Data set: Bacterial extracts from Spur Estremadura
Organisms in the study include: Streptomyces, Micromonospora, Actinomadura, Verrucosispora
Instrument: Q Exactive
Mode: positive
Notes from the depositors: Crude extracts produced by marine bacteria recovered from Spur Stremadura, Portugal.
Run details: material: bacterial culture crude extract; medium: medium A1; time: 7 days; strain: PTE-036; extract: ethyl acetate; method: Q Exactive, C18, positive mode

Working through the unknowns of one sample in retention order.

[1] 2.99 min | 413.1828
269.993[15], 288.168[4], 306.179[4], 332.158[4], 349.185[100] (C15H26N4NaO4+), 372.061[6], 413.182[11] (C16H30N4NaO5S+ (precursor))
Annotation: Best ion formula, uncertain: C16H30N4NaO5S+.

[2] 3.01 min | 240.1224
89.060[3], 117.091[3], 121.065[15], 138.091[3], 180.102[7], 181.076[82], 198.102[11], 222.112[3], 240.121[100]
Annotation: The ion is C11H15N5Na+. Another ion of the same compound would help confirm this. Much of the strong signal is not assigned to this ion.

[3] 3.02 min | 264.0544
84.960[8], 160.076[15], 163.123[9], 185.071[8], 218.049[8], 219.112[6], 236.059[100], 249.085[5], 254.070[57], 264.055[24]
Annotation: Reads as metal adduct ion.
